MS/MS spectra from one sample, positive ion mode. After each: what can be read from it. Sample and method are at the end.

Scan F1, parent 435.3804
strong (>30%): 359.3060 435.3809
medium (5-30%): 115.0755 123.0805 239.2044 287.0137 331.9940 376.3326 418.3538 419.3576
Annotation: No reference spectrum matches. No confident formula. Neutral losses: NH3 to 418.3538. By mass alone: 123.0805 C8H11O+, 115.0755 C6H11O2+. Elutes at 319 s.

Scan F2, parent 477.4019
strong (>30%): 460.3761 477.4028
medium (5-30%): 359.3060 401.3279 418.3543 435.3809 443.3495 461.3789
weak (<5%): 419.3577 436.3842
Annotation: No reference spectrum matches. Tentative formulas, best first: C24H53N4O5+ (73% of fragment height). Neutral losses: NH3 to 460.3761. Elutes at 321 s.

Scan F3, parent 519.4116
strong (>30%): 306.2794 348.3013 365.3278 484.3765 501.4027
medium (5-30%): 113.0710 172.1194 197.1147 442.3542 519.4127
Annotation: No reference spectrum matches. Tentative formulas, best first: C27H51N8O2+ (90% of fragment height). Neutral losses: H2O to 501.4027. By mass alone: 172.1194 C6H14N5O+, 113.0710 C5H9N2O+. Elutes at 324 s.

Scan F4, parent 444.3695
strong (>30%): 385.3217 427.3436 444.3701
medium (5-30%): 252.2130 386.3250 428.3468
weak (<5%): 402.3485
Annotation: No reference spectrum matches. No confident formula. Neutral losses: NH3 to 427.3436. Elutes at 326 s.

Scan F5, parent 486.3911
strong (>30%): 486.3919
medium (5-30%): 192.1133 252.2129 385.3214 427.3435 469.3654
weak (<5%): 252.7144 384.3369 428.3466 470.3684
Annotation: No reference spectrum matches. Tentative formulas, best first: C26H52N3O5+ (55% of fragment height). The first would be C26H51N3O5 as [M+H]+. Under C26H52N3O5+: main product ions: 469.3654 C26H49N2O5+, 427.3435 C25H47O5+. Neutral losses: NH3 to 469.3654. Elutes at 327 s.

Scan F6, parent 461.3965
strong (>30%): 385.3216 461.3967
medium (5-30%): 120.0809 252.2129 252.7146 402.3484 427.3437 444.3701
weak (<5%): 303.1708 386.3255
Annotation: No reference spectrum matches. No confident formula. Neutral losses: NH3 to 444.3701. By mass alone: 120.0809 C8H10N+. Elutes at 327 s.

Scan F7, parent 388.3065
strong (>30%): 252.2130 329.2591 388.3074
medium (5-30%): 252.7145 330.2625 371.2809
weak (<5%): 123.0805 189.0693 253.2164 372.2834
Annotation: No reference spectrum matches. No confident formula. Neutral losses: NH3 to 371.2809. By mass alone: 123.0805 C8H11O+. Elutes at 327 s.

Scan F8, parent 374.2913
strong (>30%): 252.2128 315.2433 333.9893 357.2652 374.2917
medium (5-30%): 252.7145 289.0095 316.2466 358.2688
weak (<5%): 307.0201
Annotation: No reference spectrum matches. No confident formula. Neutral losses: NH3 to 357.2652. Elutes at 327 s.

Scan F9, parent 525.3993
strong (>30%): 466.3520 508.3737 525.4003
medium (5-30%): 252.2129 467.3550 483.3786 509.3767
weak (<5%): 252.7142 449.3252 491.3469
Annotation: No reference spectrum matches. Tentative formulas, best first: C28H53N4O5+ (59% of fragment height); C26H54N4NaO5+ (64% of fragment height). Under C28H53N4O5+: peaks explained: 508.3737 C28H50N3O5+, 483.3786 C27H51N2O5+, 466.3520 C27H48NO5+. Neutral losses: NH3 to 508.3737. Elutes at 327 s.

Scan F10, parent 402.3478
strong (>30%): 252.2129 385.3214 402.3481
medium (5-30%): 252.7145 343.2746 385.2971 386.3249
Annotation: Main product ions: 385.3214 C25H41N2O+, 343.2746 C22H35N2O+. Tentative composition C25H44N3O+. Elutes at 328 s.

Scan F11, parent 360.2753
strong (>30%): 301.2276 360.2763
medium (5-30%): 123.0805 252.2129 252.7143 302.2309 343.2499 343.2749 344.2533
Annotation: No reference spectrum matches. No confident formula. Neutral losses: NH3 to 343.2499. By mass alone: 123.0805 C8H11O+. Elutes at 328 s.

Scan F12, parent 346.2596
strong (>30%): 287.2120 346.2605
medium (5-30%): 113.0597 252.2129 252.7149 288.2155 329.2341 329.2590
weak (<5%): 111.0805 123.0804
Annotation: Tentative composition C18H36NO5+. This ion alone may not settle the call. Elutes at 328 s.

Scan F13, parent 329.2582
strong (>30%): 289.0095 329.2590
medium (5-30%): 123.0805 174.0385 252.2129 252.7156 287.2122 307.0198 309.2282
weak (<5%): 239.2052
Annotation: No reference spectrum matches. No confident formula. By mass alone: 123.0805 C8H11O+. Elutes at 329 s.

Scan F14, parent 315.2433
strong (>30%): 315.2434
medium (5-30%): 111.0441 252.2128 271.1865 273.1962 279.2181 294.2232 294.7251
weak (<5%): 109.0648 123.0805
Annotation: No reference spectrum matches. No confident formula. Neutral losses: C3H6 to 273.1962. By mass alone: 123.0805 C8H11O+, 111.0441 C6H7O2+, 109.0648 C7H9O+. Elutes at 329 s.

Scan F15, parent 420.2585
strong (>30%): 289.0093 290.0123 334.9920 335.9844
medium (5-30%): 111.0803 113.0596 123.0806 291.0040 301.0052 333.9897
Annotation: Tentative composition C20H38NO8+. This scan alone may not settle the call. Some main peaks are unassigned, so the spectrum may be mixed. Elutes at 332 s.

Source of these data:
Species: Pseudomonas sp. GV071
Instrument: Q Exactive
Study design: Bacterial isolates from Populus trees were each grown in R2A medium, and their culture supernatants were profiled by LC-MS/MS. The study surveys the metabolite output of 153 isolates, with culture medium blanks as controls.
Medium: R2A
Method: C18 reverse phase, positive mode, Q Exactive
Extract: methanol-water (1:1)
Material: culture supernatant
Strain: Pseudomonas sp. GV071
Title: Populus trees 153 microbial isolates
Keywords: Populus tree, Plant-microbiome
